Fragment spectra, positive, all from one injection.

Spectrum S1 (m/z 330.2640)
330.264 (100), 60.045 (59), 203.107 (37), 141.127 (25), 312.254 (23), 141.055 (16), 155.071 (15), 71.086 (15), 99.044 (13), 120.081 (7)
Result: Likely formula C18H35NO4 ([M+H]+, ion C18H36NO4+). It comes off at 276 s.
Fragment ions: 60.045 C2H6NO+; 71.086 C5H11+; 99.044 C5H7O2+; 120.081 C8H10N+; 141.055 C7H9O3+; 141.127 C9H17O+; 155.071 C8H11O3+; 312.254 C18H34NO3+; 330.264 C18H36NO4+ (precursor)

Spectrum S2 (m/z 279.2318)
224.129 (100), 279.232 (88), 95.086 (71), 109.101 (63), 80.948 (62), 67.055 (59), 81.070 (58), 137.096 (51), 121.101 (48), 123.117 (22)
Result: Composition C18H31O2+; not identified further. It comes off at 373 s.
Fragment ions: 67.055 C5H7+; 81.070 C6H9+; 95.086 C7H11+; 109.101 C8H13+; 121.101 C9H13+; 123.117 C9H15+; 137.096 C9H13O+; 279.232 C18H31O2+ (precursor)

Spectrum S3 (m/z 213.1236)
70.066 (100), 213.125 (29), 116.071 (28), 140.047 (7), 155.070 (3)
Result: [M+H]+ of C10H16N2O3; probably Pro-Pro, O=C(O)C1CCCN1C(=O)C1CCCN1 or a near isomer. It comes off at 116 s.
Structure candidates for C10H16N2O3 [M+H]+, most likely first: Pro-Pro, O=C(O)C1CCCN1C(=O)C1CCCN1 73%; none of these 27%
Fragment ions: 70.066 C4H8N+; 116.071 C5H10NO2+; 213.125 C10H17N2O3+ (precursor)

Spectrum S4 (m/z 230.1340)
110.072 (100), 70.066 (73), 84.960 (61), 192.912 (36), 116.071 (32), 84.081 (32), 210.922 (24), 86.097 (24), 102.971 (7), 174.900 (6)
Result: Small ions: 110.072 C5H8N3+, 86.097 C5H12N+, 84.081 C5H10N+, 70.066 C4H8N+. Possible markers: 110.072 (histidine immonium), 86.097 (leucine or isoleucine immonium), 84.081 (lysine or pipecolate immonium). It comes off at 73 s.

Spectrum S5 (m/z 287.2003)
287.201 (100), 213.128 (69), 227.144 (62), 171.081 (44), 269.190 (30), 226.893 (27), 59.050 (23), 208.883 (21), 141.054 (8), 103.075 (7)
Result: Likely formula C19H26O2 ([M+H]+, ion C19H27O2+). It comes off at 344 s.
Structure candidates for C19H26O2 [M+H]+, most likely first: 19-Nor-4-hydroxyabieta-8,11,13-trien-7-one, CC(C)c1ccc2c(c1)C(=O)CC1C(C)(O)CCCC21C 40%; 1,12-dihydroxy-20-norabieta-5(10),8,11,13-tetraene, CC(C)c1cc2c(cc1O)C1=C(CC2)C(C)(C)CCC1O 10%; COc1cc2c(cc1C(C)C)C=C1C(C)(O)CCCC12C 6%; none of these 44%
Fragment ions: 59.050 C3H7O+; 103.075 C5H11O2+; 171.081 C12H11O+; 213.128 C15H17O+; 227.144 C16H19O+; 269.190 C19H25O+; 287.201 C19H27O2+ (precursor)

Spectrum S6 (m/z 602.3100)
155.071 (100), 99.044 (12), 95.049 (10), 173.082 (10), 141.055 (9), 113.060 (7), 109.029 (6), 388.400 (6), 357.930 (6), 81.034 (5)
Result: Small ions: 155.071 C8H11O3+, 141.055 C7H9O3+, 113.060 C6H9O2+, 109.029 C6H5O2+, 99.044 C5H7O2+, 95.049 C6H7O+. Tentative formulas, best first: C34H45NNaO7+, score 0.20. It comes off at 345 s.

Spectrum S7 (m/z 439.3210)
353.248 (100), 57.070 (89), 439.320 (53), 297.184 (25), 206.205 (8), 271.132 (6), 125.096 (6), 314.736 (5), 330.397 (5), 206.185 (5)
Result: Likely formula C29H42O3 ([M+H]+, ion C29H43O3+). It comes off at 490 s.
Fragment ions: 57.070 C4H9+; 125.096 C8H13O+; 353.248 C24H33O2+; 439.320 C29H43O3+ (precursor)

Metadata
Source: Homo sapiens
Instrument: Q Exactive
Material: saliva
Time: 10:00 h
Extract: 80% methanol
Title: SEED - Saliva Dataset
Keywords: saliva, human, SEED
Accession: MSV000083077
